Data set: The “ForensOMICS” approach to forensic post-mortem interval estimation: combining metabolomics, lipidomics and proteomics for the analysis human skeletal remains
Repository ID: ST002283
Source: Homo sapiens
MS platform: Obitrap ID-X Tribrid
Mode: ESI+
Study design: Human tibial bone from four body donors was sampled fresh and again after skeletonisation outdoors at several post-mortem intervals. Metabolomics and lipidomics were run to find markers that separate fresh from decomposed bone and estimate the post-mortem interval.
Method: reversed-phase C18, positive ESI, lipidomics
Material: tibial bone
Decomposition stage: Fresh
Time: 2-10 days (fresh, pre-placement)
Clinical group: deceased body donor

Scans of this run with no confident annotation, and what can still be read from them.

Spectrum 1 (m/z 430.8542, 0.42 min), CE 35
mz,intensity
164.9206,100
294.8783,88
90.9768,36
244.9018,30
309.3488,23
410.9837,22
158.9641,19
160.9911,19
Likely inorganic or metal-containing ion. Confidence 0.80.

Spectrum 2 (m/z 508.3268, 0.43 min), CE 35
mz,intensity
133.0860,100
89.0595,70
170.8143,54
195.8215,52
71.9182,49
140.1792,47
Tentative composition C28H46NO7+. Much of the strong signal is not assigned to this ion. The spectrum may be mixed.

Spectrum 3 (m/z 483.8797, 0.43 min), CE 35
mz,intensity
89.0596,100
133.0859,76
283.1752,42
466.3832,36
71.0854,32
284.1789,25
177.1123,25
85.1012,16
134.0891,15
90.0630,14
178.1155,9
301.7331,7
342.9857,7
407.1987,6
Small ions: 133.0859 C6H13O3+, 89.0596 C4H9O2+, 85.1012 C6H13+, 71.0854 C5H11+.

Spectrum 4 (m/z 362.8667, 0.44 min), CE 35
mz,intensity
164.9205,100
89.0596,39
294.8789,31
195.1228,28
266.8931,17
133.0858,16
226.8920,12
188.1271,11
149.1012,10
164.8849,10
Likely inorganic or metal-containing ion. Confidence 0.80. The spectrum may be mixed.

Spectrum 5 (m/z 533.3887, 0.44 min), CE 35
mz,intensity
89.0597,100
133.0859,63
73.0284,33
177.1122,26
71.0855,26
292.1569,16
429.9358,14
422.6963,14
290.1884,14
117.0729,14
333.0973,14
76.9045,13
Small ions: 133.0859 C6H13O3+, 89.0597 C4H9O2+, 73.0284 C3H5O2+, 71.0855 C5H11+. Tentative formulas, best first: C29H57O6S+ (69% of fragment height).

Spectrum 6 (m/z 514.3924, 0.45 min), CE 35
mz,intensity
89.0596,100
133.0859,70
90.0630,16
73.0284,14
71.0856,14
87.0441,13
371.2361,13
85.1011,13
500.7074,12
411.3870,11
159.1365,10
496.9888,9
Small ions: 133.0859 C6H13O3+, 89.0596 C4H9O2+, 87.0441 C4H7O2+, 85.1011 C6H13+, 73.0284 C3H5O2+, 71.0856 C5H11+.

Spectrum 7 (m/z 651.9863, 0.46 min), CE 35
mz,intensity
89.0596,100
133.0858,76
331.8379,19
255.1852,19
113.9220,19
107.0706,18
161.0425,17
Small ions: 133.0858 C6H13O3+, 107.0706 C4H11O3+, 89.0596 C4H9O2+. The spectrum may be mixed.

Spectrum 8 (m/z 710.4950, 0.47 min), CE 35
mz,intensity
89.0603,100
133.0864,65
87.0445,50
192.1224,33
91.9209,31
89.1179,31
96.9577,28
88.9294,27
Tentative composition C36H70NO12+. The selected precursor is its M+2 isotope peak. Confidence 0.53.

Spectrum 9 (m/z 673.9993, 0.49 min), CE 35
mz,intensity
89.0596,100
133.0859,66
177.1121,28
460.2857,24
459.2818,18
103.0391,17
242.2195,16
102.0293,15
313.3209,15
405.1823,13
Small ions: 133.0859 C6H13O3+, 103.0391 C4H7O3+, 89.0596 C4H9O2+. The spectrum may be mixed.

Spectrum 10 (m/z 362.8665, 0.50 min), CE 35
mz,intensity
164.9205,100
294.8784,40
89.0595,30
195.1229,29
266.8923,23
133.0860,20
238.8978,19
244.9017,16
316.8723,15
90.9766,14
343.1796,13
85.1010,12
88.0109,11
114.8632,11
Likely inorganic or metal-containing ion. Confidence 0.80. The spectrum may be mixed.

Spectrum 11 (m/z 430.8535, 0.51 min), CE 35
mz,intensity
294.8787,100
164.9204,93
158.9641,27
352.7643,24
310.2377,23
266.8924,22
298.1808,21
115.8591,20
Likely inorganic or metal-containing ion. Confidence 0.65.

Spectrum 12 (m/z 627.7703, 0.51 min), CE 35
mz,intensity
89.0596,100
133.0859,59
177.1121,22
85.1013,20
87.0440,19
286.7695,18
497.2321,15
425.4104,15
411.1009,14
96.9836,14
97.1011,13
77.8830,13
Small ions: 133.0859 C6H13O3+, 97.1011 C7H13+, 89.0596 C4H9O2+, 87.0440 C4H7O2+, 85.1013 C6H13+. The spectrum may be mixed.

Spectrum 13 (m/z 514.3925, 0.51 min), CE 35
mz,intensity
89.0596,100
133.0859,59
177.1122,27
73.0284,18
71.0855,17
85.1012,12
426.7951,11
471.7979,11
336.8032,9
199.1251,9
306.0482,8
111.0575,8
Small ions: 133.0859 C6H13O3+, 89.0596 C4H9O2+, 85.1012 C6H13+, 73.0284 C3H5O2+, 71.0855 C5H11+. The spectrum may be mixed.

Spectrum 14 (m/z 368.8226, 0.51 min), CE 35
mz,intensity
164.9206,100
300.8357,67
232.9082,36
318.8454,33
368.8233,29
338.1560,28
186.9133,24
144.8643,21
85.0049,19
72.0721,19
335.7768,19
Likely inorganic or metal-containing ion. Confidence 0.80.

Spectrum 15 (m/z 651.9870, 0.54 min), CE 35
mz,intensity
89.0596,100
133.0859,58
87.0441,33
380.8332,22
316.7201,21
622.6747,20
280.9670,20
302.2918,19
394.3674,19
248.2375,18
Small ions: 133.0859 C6H13O3+, 89.0596 C4H9O2+, 87.0441 C4H7O2+. The spectrum may be mixed.

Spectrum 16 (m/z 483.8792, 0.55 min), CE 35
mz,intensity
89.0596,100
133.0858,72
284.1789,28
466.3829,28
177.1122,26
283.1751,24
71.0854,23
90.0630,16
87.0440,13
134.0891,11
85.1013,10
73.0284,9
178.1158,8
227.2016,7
Small ions: 133.0858 C6H13O3+, 89.0596 C4H9O2+, 87.0440 C4H7O2+, 85.1013 C6H13+, 73.0284 C3H5O2+, 71.0854 C5H11+. The spectrum may be mixed.

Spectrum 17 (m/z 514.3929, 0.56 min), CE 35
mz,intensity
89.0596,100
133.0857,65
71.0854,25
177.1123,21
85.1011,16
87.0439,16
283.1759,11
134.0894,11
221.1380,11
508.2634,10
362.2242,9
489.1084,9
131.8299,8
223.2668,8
C25H56NO9+; most likely C25H52O9 as [M+NH4]+. No structure assigned. Likely class: Organooxygen compounds. A better scan would help confirm this. Confidence 0.88. The spectrum may be mixed.
Candidates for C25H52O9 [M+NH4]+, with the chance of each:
CCCCCCCCCOCCOCCOCCOCCOCCOCCOCCOCCO 44%
other 56%
Peak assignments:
71.0854: C5H11+
85.1011: C6H13+
87.0439: C4H7O2+
89.0596: C4H9O2+
133.0857: C6H13O3+
177.1123: C8H17O4+
221.1380: C10H21O5+
283.1759: C12H27O7+

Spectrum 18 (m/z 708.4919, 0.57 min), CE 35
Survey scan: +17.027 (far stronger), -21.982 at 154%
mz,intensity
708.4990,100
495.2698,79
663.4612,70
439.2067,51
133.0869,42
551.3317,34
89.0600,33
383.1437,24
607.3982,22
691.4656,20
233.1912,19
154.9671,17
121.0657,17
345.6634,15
Mass differences fit NH3 to 691.4656. Small ions: 89.0600 C4H9O2+.

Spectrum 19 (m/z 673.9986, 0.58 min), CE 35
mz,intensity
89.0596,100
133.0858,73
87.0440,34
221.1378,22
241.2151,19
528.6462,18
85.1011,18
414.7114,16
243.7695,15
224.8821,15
Small ions: 133.0858 C6H13O3+, 89.0596 C4H9O2+, 87.0440 C4H7O2+, 85.1011 C6H13+. The spectrum may be mixed.

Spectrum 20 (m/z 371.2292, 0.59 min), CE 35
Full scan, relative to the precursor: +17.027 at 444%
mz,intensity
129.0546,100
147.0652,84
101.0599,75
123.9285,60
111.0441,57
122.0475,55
Tentative composition C17H31N4O5+. This spectrum alone may not be enough to confirm it. Confidence 0.60.
Peak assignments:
101.0599: C5H9O2+
111.0441: C6H7O2+
122.0475: C6H6N2O+•
129.0546: C6H9O3+
147.0652: C6H11O4+

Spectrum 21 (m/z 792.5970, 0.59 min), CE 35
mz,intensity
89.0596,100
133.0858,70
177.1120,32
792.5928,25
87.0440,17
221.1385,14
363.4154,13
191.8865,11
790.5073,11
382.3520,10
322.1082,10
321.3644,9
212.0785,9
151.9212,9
Small ions: 133.0858 C6H13O3+, 89.0596 C4H9O2+, 87.0440 C4H7O2+.

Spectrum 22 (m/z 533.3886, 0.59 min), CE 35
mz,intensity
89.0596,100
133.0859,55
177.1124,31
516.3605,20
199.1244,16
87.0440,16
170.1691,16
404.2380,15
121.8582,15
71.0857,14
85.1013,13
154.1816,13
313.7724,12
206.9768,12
Small ions: 133.0859 C6H13O3+, 89.0596 C4H9O2+, 87.0440 C4H7O2+, 85.1013 C6H13+, 71.0857 C5H11+. The spectrum may be mixed.

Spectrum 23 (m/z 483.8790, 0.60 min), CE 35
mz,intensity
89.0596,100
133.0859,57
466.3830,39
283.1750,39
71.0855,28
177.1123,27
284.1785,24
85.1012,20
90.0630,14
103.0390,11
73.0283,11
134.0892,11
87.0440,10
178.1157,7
Small ions: 133.0859 C6H13O3+, 103.0390 C4H7O3+, 89.0596 C4H9O2+, 87.0440 C4H7O2+, 85.1012 C6H13+, 73.0283 C3H5O2+, 71.0855 C5H11+. The spectrum may be mixed.

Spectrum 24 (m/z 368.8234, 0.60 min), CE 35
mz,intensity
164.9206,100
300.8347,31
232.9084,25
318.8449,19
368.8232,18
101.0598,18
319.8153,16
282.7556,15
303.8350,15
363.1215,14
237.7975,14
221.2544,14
Likely inorganic or metal-containing ion. Confidence 0.80. The spectrum may be mixed.

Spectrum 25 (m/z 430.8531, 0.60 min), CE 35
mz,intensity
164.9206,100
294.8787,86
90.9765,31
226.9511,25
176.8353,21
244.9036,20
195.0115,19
Likely inorganic or metal-containing ion. Confidence 0.80.

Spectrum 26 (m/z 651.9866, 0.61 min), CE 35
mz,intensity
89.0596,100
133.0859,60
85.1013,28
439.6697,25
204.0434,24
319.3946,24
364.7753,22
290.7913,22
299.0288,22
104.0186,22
Small ions: 133.0859 C6H13O3+, 89.0596 C4H9O2+, 85.1013 C6H13+. The spectrum may be mixed.

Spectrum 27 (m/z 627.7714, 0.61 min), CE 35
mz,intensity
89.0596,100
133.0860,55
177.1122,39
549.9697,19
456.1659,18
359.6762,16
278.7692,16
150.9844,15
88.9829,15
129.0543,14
Small ions: 133.0860 C6H13O3+, 129.0543 C6H9O3+, 89.0596 C4H9O2+.

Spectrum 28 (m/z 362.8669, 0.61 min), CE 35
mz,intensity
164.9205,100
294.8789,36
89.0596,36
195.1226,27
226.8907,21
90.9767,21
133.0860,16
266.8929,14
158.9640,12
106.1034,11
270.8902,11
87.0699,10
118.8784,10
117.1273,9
Likely inorganic or metal-containing ion. Confidence 0.80. The spectrum may be mixed.

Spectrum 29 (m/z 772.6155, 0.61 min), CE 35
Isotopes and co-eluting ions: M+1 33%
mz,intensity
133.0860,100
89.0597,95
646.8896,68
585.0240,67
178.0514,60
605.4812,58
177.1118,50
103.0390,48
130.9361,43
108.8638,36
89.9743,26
Tentative composition C40H86NO12+.
